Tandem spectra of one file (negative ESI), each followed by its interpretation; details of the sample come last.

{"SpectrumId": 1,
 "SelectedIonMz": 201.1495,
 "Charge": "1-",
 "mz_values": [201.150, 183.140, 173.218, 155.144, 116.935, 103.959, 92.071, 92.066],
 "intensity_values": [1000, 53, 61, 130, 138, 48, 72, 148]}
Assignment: Precursor loses H2O to 183.140, CH2O2 to 155.144. Ion formula probably C11H21O3-. Retention 25.5 min. CE 77.

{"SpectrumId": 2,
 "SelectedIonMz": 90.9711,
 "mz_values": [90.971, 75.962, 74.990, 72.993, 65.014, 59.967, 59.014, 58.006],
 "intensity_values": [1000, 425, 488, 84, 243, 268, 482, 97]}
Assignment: Not annotated. Retention 25.5 min. CE 77.

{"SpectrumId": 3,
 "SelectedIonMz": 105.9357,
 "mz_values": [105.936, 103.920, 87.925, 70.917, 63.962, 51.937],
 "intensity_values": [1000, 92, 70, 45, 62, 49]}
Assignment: Likely inorganic or metal-containing ion. Confidence 0.65. Retention 25.5 min. CE 77.

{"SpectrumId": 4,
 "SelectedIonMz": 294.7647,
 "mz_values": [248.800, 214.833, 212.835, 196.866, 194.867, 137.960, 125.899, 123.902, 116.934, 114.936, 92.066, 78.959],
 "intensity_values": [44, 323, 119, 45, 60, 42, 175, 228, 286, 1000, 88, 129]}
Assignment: Likely inorganic or metal-containing ion. Confidence 0.80. Retention 25.5 min. CE 77.

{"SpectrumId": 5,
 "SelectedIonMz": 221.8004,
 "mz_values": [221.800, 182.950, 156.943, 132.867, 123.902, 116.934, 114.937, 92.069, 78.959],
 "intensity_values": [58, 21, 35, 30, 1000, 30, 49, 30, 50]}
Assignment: Likely inorganic or metal-containing ion. Confidence 0.80. Retention 25.5 min. CE 77.

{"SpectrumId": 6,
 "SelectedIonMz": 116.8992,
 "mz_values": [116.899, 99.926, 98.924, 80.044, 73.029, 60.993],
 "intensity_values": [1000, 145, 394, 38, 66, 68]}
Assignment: Likely inorganic or metal-containing ion. Confidence 0.80. The spectrum may be mixed. Retention 25.6 min. CE 77.

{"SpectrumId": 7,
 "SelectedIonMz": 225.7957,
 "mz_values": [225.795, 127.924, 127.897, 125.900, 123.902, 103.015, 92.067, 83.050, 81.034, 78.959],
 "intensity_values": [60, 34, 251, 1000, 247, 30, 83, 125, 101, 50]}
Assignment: Unassigned. Retention 25.6 min. CE 77.

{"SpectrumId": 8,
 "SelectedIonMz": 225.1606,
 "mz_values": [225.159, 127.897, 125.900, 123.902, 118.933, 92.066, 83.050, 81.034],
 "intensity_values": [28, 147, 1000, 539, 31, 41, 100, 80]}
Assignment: Unknown. The spectrum may be mixed. Retention 25.6 min. CE 77.

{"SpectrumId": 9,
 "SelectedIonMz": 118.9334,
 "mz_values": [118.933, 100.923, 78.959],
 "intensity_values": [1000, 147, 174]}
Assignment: Likely inorganic or metal-containing ion. Confidence 0.80. Retention 25.6 min. CE 77.

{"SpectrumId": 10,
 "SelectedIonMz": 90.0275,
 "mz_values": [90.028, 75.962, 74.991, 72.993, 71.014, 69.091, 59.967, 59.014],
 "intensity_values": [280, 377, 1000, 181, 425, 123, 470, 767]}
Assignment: No confident match or formula. Retention 25.6 min. CE 77.

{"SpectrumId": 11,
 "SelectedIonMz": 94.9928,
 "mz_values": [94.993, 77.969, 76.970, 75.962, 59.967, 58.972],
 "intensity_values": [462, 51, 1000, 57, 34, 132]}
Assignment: Likely inorganic or metal-containing ion. Confidence 0.80. The spectrum may be mixed. Retention 25.7 min. CE 77.

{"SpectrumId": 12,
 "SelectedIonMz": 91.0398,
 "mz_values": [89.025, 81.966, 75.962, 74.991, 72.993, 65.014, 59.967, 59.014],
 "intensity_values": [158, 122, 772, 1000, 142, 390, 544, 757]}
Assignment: Precursor loses CH4O to 59.014. Ion formula probably C3H7O3-. The spectrum may be mixed. Retention 25.7 min. CE 77.

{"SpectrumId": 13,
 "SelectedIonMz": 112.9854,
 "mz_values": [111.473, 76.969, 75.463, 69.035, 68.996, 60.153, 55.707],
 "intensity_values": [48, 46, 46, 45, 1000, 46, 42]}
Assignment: Precursor loses CO2 to 68.996. Tentatively Trifluoroacetic acid, O=C(O)C(F)(F)F (C2HF3O2, [M-H]-). Confidence 0.69. Retention 25.7 min. CE 77.
Chance of each structure for C2HF3O2 [M-H]-: Trifluoroacetic acid, O=C(O)C(F)(F)F: 69% | 2,2-difluoro-2-hydroxyacetyl fluoride, O=C(F)C(O)(F)F: 5% | none of these: 26%

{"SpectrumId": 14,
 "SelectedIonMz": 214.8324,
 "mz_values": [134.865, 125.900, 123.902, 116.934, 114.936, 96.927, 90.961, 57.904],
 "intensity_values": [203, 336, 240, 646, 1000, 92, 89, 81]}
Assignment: Likely inorganic or metal-containing ion. Confidence 0.80. Retention 25.7 min. CE 77.

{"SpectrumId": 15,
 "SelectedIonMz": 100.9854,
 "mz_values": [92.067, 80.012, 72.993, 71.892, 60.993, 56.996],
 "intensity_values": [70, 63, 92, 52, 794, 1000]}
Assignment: Precursor loses CO2 to 56.996. Retention 25.8 min. CE 77.

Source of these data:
Mass spectrometer: Thermo Q Exactive Orbitrap
Run type: pooled QC
Method: MS/MS negative mode
Sample metadata: chromatography: HILIC; SeQuant ZIC-pHILIC (150 x 4.2 mm, 5 um); material: Cultured cells
Project: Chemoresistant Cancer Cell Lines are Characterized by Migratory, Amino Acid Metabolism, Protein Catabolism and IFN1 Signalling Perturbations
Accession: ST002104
